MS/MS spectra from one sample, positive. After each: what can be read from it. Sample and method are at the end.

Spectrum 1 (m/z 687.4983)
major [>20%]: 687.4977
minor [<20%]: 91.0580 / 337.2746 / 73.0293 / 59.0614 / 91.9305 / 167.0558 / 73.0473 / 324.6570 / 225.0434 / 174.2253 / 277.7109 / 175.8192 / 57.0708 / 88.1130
Composition C43H68NaO5+; not identified further. This ion alone may not settle the call. Retention 769 s.

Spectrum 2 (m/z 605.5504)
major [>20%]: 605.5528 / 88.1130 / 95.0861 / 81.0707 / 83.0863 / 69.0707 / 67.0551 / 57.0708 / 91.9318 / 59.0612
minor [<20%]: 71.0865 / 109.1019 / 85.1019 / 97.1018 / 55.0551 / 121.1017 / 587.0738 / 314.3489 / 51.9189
Best ion formula, uncertain: C39H73O4+. (p = 0.83). Retention 772 s.
Peak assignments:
  55.0551 = C4H7+
  57.0708 = C4H9+
  67.0551 = C5H7+
  69.0707 = C5H9+
  71.0865 = C5H11+
  81.0707 = C6H9+
  83.0863 = C6H11+
  85.1019 = C6H13+
  95.0861 = C7H11+
  97.1018 = C7H13+
  109.1019 = C8H13+
  121.1017 = C9H13+
  605.5528 = C39H73O4+ precursor

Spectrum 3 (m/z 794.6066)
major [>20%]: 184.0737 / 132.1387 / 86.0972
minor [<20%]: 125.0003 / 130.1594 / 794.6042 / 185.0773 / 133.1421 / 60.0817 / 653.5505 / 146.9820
C46H85NO7P+; most likely C46H84NO7P as [M+H]+. No structure assigned. (p = 0.93). Retention 786 s.
Peak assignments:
  86.0972 = C5H12N+
  125.0003 = C2H6O4P+
  130.1594 = C8H20N+
  132.1387 = C7H18NO+
  184.0737 = C5H15NO4P+
  794.6042 = C46H85NO7P+ precursor

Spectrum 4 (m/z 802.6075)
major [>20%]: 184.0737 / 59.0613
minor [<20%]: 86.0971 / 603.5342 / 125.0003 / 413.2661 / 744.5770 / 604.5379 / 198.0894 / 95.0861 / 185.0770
Small ions: 86.0971 C5H12N+, 59.0613 C2H7N2+. No confident formula. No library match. Retention 792 s.

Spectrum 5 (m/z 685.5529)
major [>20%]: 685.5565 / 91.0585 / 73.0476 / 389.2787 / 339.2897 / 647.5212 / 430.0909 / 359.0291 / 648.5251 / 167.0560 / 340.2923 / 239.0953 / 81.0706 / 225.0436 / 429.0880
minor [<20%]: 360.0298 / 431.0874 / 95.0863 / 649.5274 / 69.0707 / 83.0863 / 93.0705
Small ions: 95.0863 C7H11+, 93.0705 C7H9+, 83.0863 C6H11+, 81.0706 C6H9+, 69.0707 C5H9+. No confident formula. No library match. Retention 796 s.

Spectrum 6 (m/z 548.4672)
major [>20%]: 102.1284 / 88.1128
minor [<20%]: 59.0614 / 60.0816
Small ions: 102.1284 C6H16N+, 88.1128 C5H14N+, 59.0614 C2H7N2+. No confident formula. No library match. Retention 806 s.

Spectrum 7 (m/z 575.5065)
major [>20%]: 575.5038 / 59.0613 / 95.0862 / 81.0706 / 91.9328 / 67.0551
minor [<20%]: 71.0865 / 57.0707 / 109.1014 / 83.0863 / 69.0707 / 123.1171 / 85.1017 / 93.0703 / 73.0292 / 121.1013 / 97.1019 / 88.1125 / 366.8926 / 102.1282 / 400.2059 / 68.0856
Best ion formula, uncertain: C37H67O4+. This spectrum alone may not be enough to confirm it. (p = 0.55). Retention 811 s.
Peak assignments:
  57.0707 = C4H9+
  67.0551 = C5H7+
  69.0707 = C5H9+
  71.0865 = C5H11+
  73.0292 = C3H5O2+
  81.0706 = C6H9+
  83.0863 = C6H11+
  85.1017 = C6H13+
  93.0703 = C7H9+
  95.0862 = C7H11+
  97.1019 = C7H13+
  109.1014 = C8H13+
  121.1013 = C9H13+
  123.1171 = C9H15+
  575.5038 = C37H67O4+ precursor

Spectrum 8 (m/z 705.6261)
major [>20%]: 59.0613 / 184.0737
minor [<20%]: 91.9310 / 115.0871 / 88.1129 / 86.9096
Small ions: 115.0871 C5H11N2O+, 88.1129 C5H14N+, 59.0613 C2H7N2+. No confident formula. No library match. Retention 815 s.

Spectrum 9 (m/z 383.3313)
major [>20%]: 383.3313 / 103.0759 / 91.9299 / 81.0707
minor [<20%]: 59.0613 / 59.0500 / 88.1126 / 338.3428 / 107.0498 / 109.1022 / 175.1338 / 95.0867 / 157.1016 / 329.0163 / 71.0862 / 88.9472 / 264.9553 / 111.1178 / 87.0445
Best ion formula, uncertain: C27H43O+. This spectrum alone may not be enough to confirm it. Retention 826 s.

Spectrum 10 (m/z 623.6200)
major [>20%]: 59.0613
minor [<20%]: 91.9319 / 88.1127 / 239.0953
Small ions: 88.1127 C5H14N+, 59.0613 C2H7N2+. Ranked ion formulas (unconfirmed): C43H79N2+ (63% of fragment height). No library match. Retention 836 s.

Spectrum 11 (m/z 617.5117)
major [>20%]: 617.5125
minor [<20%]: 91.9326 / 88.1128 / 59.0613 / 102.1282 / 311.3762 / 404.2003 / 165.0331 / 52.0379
Composition C37H70NaO5+; not identified further. This ion alone may not settle the call. Retention 837 s.

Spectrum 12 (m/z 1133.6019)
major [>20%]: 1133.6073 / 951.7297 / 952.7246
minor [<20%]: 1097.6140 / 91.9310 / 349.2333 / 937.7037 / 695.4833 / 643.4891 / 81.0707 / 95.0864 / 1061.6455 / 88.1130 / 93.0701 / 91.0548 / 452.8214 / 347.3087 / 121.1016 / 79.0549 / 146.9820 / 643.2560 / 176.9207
Small ions: 121.1016 C9H13+, 95.0864 C7H11+, 93.0701 C7H9+, 91.0548 C7H7+, 88.1130 C5H14N+, 81.0707 C6H9+, 79.0549 C6H7+. No confident formula. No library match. Retention 846 s.

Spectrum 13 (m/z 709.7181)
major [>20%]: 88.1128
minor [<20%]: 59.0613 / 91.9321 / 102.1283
Small ions: 102.1283 C6H16N+, 88.1128 C5H14N+, 59.0613 C2H7N2+. Ranked ion formulas (unconfirmed): C45H93N2O3+ (72% of fragment height). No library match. Retention 878 s.

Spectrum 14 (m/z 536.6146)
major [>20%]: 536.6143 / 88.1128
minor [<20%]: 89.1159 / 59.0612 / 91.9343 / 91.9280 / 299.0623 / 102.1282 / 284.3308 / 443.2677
Small ions: 88.1128 C5H14N+, 59.0612 C2H7N2+. Ranked ion formulas (unconfirmed): C37H78N+ (38% of fragment height). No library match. Retention 880 s.

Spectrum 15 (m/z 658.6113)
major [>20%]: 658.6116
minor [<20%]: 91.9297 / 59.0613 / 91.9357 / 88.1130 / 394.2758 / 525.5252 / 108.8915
Composition C41H81NNaO3+; not identified further. This ion alone may not settle the call. Retention 889 s.

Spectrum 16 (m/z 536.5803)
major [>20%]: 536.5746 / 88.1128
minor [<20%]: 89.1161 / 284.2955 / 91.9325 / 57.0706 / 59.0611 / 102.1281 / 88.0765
Small ions: 88.1128 C5H14N+, 57.0706 C4H9+. Ranked ion formulas (unconfirmed): C36H74NO+ (64% of fragment height). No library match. Retention 898 s.

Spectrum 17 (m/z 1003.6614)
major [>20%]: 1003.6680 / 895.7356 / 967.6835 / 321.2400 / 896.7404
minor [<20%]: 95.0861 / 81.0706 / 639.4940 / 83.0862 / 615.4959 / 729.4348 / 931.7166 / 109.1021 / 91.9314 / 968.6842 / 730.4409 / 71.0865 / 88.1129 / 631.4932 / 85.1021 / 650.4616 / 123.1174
Neutral losses: HCl to 967.6835. Small ions: 123.1174 C9H15+, 109.1021 C8H13+, 95.0861 C7H11+, 88.1129 C5H14N+, 85.1021 C6H13+, 83.0862 C6H11+, 81.0706 C6H9+, 71.0865 C5H11+. No confident formula. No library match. Retention 905 s.

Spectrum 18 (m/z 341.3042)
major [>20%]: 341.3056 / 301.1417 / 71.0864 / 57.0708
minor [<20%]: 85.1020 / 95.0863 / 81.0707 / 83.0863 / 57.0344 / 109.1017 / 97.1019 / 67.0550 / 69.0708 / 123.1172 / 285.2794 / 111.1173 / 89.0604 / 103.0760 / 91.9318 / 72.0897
Best ion formula, uncertain: C21H41O3+. (p = 0.79). Retention 905 s.
Peak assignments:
  57.0344 = C3H5O+
  57.0708 = C4H9+
  67.0550 = C5H7+
  69.0708 = C5H9+
  71.0864 = C5H11+
  81.0707 = C6H9+
  83.0863 = C6H11+
  85.1020 = C6H13+
  95.0863 = C7H11+
  97.1019 = C7H13+
  103.0760 = C5H11O2+
  109.1017 = C8H13+
  111.1173 = C8H15+
  123.1172 = C9H15+
  285.2794 = C18H37O2+
  341.3056 = C21H41O3+ precursor

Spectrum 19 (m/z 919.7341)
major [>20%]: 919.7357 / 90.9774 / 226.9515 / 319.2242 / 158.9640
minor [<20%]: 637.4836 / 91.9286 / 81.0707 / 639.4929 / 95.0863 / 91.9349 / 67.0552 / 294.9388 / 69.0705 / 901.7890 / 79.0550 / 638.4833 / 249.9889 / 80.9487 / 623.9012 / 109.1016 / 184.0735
Composition C57H100NaO7+; not identified further. This scan alone may not settle the call. Retention 906 s.

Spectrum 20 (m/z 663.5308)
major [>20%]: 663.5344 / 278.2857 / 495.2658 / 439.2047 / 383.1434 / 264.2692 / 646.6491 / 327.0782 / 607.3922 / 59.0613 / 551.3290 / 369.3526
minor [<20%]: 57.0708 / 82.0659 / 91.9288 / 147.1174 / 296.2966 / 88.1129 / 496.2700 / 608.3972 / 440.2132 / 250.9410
Best ion formula, uncertain: C39H76KO5+. This ion alone may not settle the call. Some main peaks are unassigned, so the spectrum may be mixed. Retention 911 s.

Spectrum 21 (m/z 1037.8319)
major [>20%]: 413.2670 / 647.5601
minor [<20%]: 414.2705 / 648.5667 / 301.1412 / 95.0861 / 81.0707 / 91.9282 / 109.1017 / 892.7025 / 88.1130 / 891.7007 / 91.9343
Small ions: 109.1017 C8H13+, 95.0861 C7H11+, 88.1130 C5H14N+, 81.0707 C6H9+. No confident formula. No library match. Retention 915 s.

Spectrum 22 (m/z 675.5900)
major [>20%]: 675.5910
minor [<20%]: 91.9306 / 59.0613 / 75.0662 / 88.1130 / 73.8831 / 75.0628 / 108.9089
Likely inorganic or metal-containing ion. This scan alone may not settle the call. (p = 0.75). Retention 919 s.

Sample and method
Sample origin: Homo sapiens
Acquired on: Q-Exactive
Preparation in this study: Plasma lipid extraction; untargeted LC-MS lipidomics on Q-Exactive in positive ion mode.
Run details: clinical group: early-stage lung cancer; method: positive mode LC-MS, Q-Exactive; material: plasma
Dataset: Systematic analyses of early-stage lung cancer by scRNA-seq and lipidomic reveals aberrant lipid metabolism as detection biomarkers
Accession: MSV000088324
